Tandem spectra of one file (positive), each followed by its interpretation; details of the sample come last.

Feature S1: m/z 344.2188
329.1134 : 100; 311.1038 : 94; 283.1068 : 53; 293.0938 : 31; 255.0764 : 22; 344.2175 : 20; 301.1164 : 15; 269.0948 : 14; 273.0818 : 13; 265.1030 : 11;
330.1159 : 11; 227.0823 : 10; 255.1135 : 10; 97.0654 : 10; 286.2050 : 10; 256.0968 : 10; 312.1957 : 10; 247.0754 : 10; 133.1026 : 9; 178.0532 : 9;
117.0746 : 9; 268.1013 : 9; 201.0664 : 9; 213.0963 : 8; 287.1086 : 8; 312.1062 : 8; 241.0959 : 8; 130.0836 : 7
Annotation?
Small ions: 97.0654 C6H9O+. Formula: undetermined. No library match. RT 3.4 min.

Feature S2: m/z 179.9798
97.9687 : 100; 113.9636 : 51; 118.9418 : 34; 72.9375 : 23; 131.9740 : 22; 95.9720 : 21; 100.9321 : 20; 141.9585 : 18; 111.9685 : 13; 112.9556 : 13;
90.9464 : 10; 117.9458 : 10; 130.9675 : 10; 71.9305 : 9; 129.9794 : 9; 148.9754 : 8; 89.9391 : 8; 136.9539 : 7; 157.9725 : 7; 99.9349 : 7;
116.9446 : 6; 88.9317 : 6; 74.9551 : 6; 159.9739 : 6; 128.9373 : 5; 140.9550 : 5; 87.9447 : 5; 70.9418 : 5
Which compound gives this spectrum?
Likely inorganic or metal-containing ion. RT 12.3 min.

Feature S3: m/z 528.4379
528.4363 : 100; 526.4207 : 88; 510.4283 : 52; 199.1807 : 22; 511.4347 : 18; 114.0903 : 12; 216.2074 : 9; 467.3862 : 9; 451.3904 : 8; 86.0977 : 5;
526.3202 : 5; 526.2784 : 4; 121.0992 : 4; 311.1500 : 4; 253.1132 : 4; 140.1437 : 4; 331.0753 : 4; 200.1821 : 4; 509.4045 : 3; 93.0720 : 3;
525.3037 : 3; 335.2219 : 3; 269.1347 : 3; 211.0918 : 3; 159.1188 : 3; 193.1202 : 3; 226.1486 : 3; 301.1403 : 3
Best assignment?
Losses from the precursor: H2O to 510.4283. Small ions: 86.0977 C5H12N+. Tentative formulas, best first: C29H58N3O5+, score 0.46. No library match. RT 4.7 min.

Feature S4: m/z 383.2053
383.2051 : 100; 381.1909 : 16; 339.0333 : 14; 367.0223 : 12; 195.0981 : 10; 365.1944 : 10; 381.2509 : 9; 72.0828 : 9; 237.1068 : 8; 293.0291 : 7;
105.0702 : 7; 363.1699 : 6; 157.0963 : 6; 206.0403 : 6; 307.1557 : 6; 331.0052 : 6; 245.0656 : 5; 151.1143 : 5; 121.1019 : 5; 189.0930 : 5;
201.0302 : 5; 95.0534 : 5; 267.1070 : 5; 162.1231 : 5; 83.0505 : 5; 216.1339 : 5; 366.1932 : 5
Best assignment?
Ion formula probably C24H31O2S+. This scan alone may not settle the call. RT 3.7 min.

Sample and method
Sample origin: Ceratotherium simum simum
MS platform: maXis
Preparation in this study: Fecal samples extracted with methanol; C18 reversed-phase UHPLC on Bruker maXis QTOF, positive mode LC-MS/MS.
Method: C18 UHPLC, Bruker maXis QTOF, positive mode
Extract: methanol
Material: feces
Dataset: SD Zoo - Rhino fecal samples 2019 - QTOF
